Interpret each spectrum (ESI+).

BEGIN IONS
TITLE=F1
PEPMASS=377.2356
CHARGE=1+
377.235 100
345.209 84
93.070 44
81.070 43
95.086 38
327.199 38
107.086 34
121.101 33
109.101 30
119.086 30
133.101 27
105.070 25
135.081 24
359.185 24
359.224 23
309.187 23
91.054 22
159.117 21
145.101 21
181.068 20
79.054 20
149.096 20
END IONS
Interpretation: Candidate ion formulas, none certain: C19H37O5S+ 0.76; C22H34ClN2O+ 0.17. The first would be C19H36O5S as [M+H]+. If C19H37O5S+: main product ions: 345.209 C18H33O4S+, 327.199 C18H31O3S+, 181.068 C10H13OS+, 159.117 C12H15+, 149.096 C10H13O+, 145.101 C11H13+, 135.081 C9H11O+, 133.101 C10H13+, 121.101 C9H13+, 119.086 C9H11+, 109.101 C8H13+, 107.086 C8H11+, 105.070 C8H9+, 95.086 C7H11+, 93.070 C7H9+, 91.054 C7H7+, 81.070 C6H9+, 79.054 C6H7+. Neutral losses: CH4O to 345.209. tR 8.4 min.

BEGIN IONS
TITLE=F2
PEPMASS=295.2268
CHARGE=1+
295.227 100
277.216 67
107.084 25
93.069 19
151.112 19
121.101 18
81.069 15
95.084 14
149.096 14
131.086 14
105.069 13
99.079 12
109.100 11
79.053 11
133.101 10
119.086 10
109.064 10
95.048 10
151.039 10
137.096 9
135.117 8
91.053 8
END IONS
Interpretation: Ion C18H31O3+, likely [M+H]+ of C18H30O3; structure open. Likely class: Fatty Acyls. tR 8.2 min.
Peak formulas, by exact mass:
- 295.227 = C18H31O3+ (precursor)
- 277.216 = C18H29O2+ (loss of H2O)
- 151.112 = C10H15O+
- 149.096 = C10H13O+
- 137.096 = C9H13O+
- 135.117 = C10H15+
- 133.101 = C10H13+
- 131.086 = C10H11+
- 121.101 = C9H13+
- 119.086 = C9H11+

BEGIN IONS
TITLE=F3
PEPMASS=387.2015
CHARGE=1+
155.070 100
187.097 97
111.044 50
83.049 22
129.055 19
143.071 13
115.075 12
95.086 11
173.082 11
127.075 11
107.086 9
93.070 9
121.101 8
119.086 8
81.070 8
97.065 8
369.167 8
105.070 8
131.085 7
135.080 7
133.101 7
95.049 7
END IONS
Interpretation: Best ion formula, uncertain: C19H31O8+. tR 8.2 min.
Peak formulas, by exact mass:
- 187.097 = C9H15O4+
- 173.082 = C8H13O4+
- 155.070 = C8H11O3+
- 143.071 = C7H11O3+
- 135.080 = C9H11O+
- 133.101 = C10H13+
- 131.085 = C10H11+
- 129.055 = C6H9O3+
- 127.075 = C7H11O2+
- 121.101 = C9H13+
- 119.086 = C9H11+
- 115.075 = C6H11O2+
- 111.044 = C6H7O2+
- 107.086 = C8H11+
- 105.070 = C8H9+
- 97.065 = C6H9O+
- 95.086 = C7H11+
- 95.049 = C6H7O+
- 93.070 = C7H9+
- 83.049 = C5H7O+
- 81.070 = C6H9+

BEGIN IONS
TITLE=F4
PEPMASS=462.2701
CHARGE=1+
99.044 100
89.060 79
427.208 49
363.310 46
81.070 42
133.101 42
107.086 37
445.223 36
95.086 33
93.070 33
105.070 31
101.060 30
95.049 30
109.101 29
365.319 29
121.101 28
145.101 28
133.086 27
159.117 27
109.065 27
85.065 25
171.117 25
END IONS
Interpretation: Ion C22H40NO9+, likely [M+NH4]+ of C22H36O9; structure open. This scan alone may not settle the call. tR 8.7 min.
Peak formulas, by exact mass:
- 171.117 = C13H15+
- 159.117 = C12H15+
- 145.101 = C11H13+
- 133.101 = C10H13+
- 133.086 = C6H13O3+
- 121.101 = C9H13+
- 109.101 = C8H13+
- 109.065 = C7H9O+
- 107.086 = C8H11+
- 105.070 = C8H9+
- 101.060 = C5H9O2+
- 99.044 = C5H7O2+
- 95.086 = C7H11+
- 95.049 = C6H7O+
- 93.070 = C7H9+
- 89.060 = C4H9O2+
- 85.065 = C5H9O+
- 81.070 = C6H9+

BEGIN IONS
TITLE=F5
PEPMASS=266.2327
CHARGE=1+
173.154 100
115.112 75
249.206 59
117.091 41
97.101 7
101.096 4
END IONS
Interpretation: Likely Tri(propylene glycol) butyl ether, CCCCOCC(C)OCC(C)OCC(C)O (C13H28O4, [M+NH4]+). tR 8.2 min.
Chance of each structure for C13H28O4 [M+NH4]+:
- Tri(propylene glycol) butyl ether, CCCCOCC(C)OCC(C)OCC(C)O: 0.71
- 3-[3-(3-butoxypropoxy)propoxy]propan-1-ol, CCCCOCCCOCCCOCCCO: 0.08
- other: 0.21
Peak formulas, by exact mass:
- 249.206 = C13H29O4+ (loss of NH3)
- 173.154 = C10H21O2+ from *C(C)COC(C)COCCCC
- 117.091 = C6H13O2+ from *CC(C)OCC(C)O
- 115.112 = C7H15O+ from *C(C)COCCCC
- 101.096 = C6H13O+
- 97.101 = C7H13+

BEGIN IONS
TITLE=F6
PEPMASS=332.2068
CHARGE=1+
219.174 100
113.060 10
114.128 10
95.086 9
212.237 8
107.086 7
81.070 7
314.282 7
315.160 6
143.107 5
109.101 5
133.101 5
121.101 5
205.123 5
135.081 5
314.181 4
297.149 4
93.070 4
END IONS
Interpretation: Ion C16H30NO6+, likely [M+NH4]+ of C16H26O6; structure open. This scan alone may not settle the call. tR 8.8 min.
Peak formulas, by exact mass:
- 219.174 = C15H23O+
- 205.123 = C13H17O2+
- 143.107 = C8H15O2+
- 135.081 = C9H11O+
- 133.101 = C10H13+
- 121.101 = C9H13+
- 113.060 = C6H9O2+
- 109.101 = C8H13+
- 107.086 = C8H11+
- 95.086 = C7H11+
- 93.070 = C7H9+
- 81.070 = C6H9+

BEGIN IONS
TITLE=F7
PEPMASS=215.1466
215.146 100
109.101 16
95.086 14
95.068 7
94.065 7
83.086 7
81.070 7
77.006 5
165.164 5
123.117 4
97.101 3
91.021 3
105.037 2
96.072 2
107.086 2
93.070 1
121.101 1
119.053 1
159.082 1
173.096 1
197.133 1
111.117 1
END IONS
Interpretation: Best ion formula, uncertain: C12H23OS+. tR 8.4 min.
Peak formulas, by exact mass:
- 215.146 = C12H23OS+ (precursor)
- 165.164 = C12H21+ (loss of H2OS)
- 123.117 = C9H15+ (loss of C3H8OS)
- 121.101 = C9H13+ (loss of C3H10OS)
- 119.053 = C5H11OS+ (loss of C7H12)
- 111.117 = C8H15+
- 109.101 = C8H13+
- 107.086 = C8H11+
- 105.037 = C4H9OS+
- 97.101 = C7H13+
- 95.086 = C7H11+
- 93.070 = C7H9+
- 91.021 = C3H7OS+
- 83.086 = C6H11+
- 81.070 = C6H9+
- 77.006 = C2H5OS+

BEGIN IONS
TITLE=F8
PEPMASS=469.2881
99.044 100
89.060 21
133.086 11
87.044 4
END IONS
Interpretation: Small ions: 133.086 C6H13O3+, 99.044 C5H7O2+, 89.060 C4H9O2+. tR 8.6 min.

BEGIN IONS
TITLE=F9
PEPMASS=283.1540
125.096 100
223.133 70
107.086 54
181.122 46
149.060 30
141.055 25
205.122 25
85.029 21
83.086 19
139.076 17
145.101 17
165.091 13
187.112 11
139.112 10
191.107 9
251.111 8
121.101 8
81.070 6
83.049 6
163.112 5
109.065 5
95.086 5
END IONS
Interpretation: Ion C15H23O5+, likely [M+H]+ of C15H22O5; structure open. tR 8.1 min.
Peak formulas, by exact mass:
- 223.133 = C13H19O3+ (loss of C2H4O2)
- 205.122 = C13H17O2+ (loss of C2H6O3)
- 191.107 = C12H15O2+ (loss of C3H8O3)
- 187.112 = C13H15O+ (loss of C2H8O4)
- 181.122 = C11H17O2+
- 165.091 = C10H13O2+
- 163.112 = C11H15O+
- 149.060 = C9H9O2+
- 145.101 = C11H13+
- 141.055 = C7H9O3+
- 139.112 = C9H15O+
- 139.076 = C8H11O2+
- 125.096 = C8H13O+
- 121.101 = C9H13+
- 109.065 = C7H9O+
- 107.086 = C8H11+
- 95.086 = C7H11+
- 85.029 = C4H5O2+
- 83.086 = C6H11+
- 83.049 = C5H7O+
- 81.070 = C6H9+

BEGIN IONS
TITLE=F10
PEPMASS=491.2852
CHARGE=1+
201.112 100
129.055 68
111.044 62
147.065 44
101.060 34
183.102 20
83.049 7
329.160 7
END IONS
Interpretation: Likely O=C(CCCCC(=O)OCCCCOC(=O)CCCCC(=O)OCCCCO)OCCCCO (C24H42O10, [M+H]+). Likely class: Carboxylic acids and derivatives. tR 8.2 min.
Chance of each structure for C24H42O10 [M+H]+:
- O=C(CCCCC(=O)OCCCCOC(=O)CCCCC(=O)OCCCCO)OCCCCO: 0.72
- other: 0.28
Peak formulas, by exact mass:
- 329.160 = C16H25O7+
- 201.112 = C10H17O4+ from *C(=O)CCCCC(=O)OCCCCO
- 183.102 = C10H15O3+
- 147.065 = C6H11O4+
- 129.055 = C6H9O3+
- 111.044 = C6H7O2+
- 101.060 = C5H9O2+
- 83.049 = C5H7O+

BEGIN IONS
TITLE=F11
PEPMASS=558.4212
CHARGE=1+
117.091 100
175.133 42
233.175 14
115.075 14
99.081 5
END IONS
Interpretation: [M+NH4]+ of C27H56O10; best candidate, uncertain: PPG (9), CC(O)COC(C)COC(C)COC(C)COC(C)COC(C)COC(C)COC(C)COC(C)CO. tR 8.6 min.
Chance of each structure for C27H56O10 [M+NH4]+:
- PPG (9), CC(O)COC(C)COC(C)COC(C)COC(C)COC(C)COC(C)COC(C)COC(C)CO: 0.66
- other: 0.34
Peak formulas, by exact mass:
- 233.175 = C12H25O4+
- 175.133 = C9H19O3+
- 117.091 = C6H13O2+
- 115.075 = C6H11O2+
- 99.081 = C6H11O+

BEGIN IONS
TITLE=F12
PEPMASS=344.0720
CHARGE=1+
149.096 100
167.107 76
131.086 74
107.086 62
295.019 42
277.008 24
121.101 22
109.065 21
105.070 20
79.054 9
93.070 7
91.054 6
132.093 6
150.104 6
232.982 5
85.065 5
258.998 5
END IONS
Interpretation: Candidate ion formulas, none certain: C15H19ClNO4S+ 0.17. Small ions: 131.086 C10H11+, 121.101 C9H13+, 109.065 C7H9O+, 107.086 C8H11+, 105.070 C8H9+, 93.070 C7H9+, 91.054 C7H7+, 85.065 C5H9O+, 79.054 C6H7+. tR 8.1 min.

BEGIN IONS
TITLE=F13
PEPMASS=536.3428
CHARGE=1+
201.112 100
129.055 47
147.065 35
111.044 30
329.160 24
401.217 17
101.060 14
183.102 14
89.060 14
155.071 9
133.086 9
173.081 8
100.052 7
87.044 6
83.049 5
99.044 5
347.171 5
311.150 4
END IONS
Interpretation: Ion C26H50NO10+, likely [M+NH4]+ of C26H46O10; structure open. tR 8.2 min.
Peak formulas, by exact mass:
- 347.171 = C16H27O8+
- 201.112 = C10H17O4+
- 183.102 = C10H15O3+
- 173.081 = C8H13O4+
- 155.071 = C8H11O3+
- 147.065 = C6H11O4+
- 133.086 = C6H13O3+
- 129.055 = C6H9O3+
- 111.044 = C6H7O2+
- 101.060 = C5H9O2+
- 99.044 = C5H7O2+
- 89.060 = C4H9O2+
- 87.044 = C4H7O2+
- 83.049 = C5H7O+

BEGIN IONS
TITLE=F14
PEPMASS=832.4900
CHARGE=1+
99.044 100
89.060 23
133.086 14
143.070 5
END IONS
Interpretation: Ion C38H74NO18+, likely [M+NH4]+ of C38H70O18; structure open. tR 8.7 min.
Peak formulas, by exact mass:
- 143.070 = C7H11O3+
- 133.086 = C6H13O3+
- 99.044 = C5H7O2+
- 89.060 = C4H9O2+

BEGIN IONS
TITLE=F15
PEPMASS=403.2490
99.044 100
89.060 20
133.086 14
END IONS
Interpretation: Candidate ion formulas, none certain: C24H35O5+ 0.34. Small ions: 133.086 C6H13O3+, 99.044 C5H7O2+, 89.060 C4H9O2+. tR 8.5 min.

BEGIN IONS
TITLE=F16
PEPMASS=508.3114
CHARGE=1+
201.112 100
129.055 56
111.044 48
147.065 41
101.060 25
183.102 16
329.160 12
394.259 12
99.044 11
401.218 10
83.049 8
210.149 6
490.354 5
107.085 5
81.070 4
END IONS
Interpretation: Likely O=C(CCCCC(=O)OCCCCOC(=O)CCCCC(=O)OCCCCO)OCCCCO (C24H42O10, [M+NH4]+). tR 8.3 min.
Chance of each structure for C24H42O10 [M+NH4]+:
- O=C(CCCCC(=O)OCCCCOC(=O)CCCCC(=O)OCCCCO)OCCCCO: 0.76
- other: 0.24
Peak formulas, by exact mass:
- 394.259 = C22H36NO5+
- 210.149 = C12H20NO2+
- 201.112 = C10H17O4+ from *C(=O)CCCCC(=O)OCCCCO
- 183.102 = C10H15O3+
- 147.065 = C6H11O4+
- 129.055 = C6H9O3+
- 111.044 = C6H7O2+
- 107.085 = C8H11+
- 101.060 = C5H9O2+
- 99.044 = C5H7O2+
- 83.049 = C5H7O+
- 81.070 = C6H9+

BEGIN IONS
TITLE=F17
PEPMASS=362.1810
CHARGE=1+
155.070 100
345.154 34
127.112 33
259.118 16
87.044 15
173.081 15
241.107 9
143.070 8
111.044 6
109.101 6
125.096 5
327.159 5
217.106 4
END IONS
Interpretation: [M+NH4]+ of C16H24O8; best candidate, uncertain: CC1CC(=O)OC(C)CC(=O)OC(C)CC(=O)OC(C)CC(=O)O1. tR 8.3 min.
Chance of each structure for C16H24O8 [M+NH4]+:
- CC1CC(=O)OC(C)CC(=O)OC(C)CC(=O)OC(C)CC(=O)O1: 0.51
- other: 0.49
Peak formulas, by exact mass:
- 345.154 = C16H25O8+ (loss of NH3)
- 259.118 = C12H19O6+
- 241.107 = C12H17O5+
- 217.106 = C10H17O5+
- 173.081 = C8H13O4+
- 155.070 = C8H11O3+
- 143.070 = C7H11O3+
- 127.112 = C8H15O+
- 125.096 = C8H13O+
- 111.044 = C6H7O2+
- 109.101 = C8H13+
- 87.044 = C4H7O2+

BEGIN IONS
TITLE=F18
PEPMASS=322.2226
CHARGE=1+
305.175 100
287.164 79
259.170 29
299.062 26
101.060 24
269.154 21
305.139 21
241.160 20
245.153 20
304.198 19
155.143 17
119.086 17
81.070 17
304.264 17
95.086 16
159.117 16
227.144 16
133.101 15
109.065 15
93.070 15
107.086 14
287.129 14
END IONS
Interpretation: Composition C15H32NO6+; not identified further. This scan alone may not settle the call. tR 8.1 min.

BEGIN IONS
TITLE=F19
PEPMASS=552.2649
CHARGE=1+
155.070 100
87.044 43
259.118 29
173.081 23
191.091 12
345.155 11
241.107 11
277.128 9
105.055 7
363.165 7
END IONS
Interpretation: Likely CC(O)CC(=O)OC(C)CC(=O)OC(C)CC(=O)OC(C)CC(=O)OC(C)CC(=O)OC(C)CC(=O)O (C24H38O13, [M+NH4]+). Likely class: Carboxylic acids and derivatives. tR 8.2 min.
Chance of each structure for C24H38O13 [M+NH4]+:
- CC(O)CC(=O)OC(C)CC(=O)OC(C)CC(=O)OC(C)CC(=O)OC(C)CC(=O)OC(C)CC(=O)O: 0.76
- other: 0.24
Peak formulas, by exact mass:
- 363.165 = C16H27O9+
- 345.155 = C16H25O8+
- 277.128 = C12H21O7+
- 259.118 = C12H19O6+
- 241.107 = C12H17O5+
- 191.091 = C8H15O5+
- 173.081 = C8H13O4+
- 155.070 = C8H11O3+
- 105.055 = C4H9O3+
- 87.044 = C4H7O2+

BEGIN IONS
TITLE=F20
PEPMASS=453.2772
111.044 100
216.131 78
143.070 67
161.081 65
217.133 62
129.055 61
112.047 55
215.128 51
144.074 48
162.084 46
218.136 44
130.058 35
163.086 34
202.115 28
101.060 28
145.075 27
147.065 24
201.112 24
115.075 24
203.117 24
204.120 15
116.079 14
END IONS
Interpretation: Small ions: 161.081 C7H13O4+, 147.065 C6H11O4+, 143.070 C7H11O3+, 129.055 C6H9O3+, 115.075 C6H11O2+, 111.044 C6H7O2+, 101.060 C5H9O2+. tR 8.8 min.

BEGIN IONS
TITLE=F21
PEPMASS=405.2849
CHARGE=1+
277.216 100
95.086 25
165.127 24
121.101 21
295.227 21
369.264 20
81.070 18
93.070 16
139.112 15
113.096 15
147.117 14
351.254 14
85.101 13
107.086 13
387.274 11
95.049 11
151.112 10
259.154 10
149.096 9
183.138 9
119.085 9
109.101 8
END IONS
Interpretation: A weak lead: MG 18:1;O3, C21H40O7, [M+H]+. tR 8.5 min.
Peak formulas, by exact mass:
- 387.274 = C21H39O6+ (loss of H2O)
- 369.264 = C21H37O5+ (loss of 2 H2O)
- 351.254 = C21H35O4+ (loss of 3 H2O)
- 295.227 = C18H31O3+
- 277.216 = C18H29O2+
- 259.154 = C13H23O5+
- 183.138 = C11H19O2+
- 165.127 = C11H17O+
- 151.112 = C10H15O+
- 149.096 = C10H13O+
- 147.117 = C11H15+
- 139.112 = C9H15O+
- 121.101 = C9H13+
- 119.085 = C9H11+
- 113.096 = C7H13O+
- 109.101 = C8H13+
- 107.086 = C8H11+
- 95.086 = C7H11+
- 95.049 = C6H7O+
- 93.070 = C7H9+
- 85.101 = C6H13+
- 81.070 = C6H9+

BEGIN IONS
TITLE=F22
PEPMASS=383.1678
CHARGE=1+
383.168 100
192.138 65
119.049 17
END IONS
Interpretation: Composition C17H28NaO8+; not identified further. This ion alone may not settle the call. tR 8.0 min.

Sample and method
Source given for the study: environmental samples
Instrument: Q Exactive
Study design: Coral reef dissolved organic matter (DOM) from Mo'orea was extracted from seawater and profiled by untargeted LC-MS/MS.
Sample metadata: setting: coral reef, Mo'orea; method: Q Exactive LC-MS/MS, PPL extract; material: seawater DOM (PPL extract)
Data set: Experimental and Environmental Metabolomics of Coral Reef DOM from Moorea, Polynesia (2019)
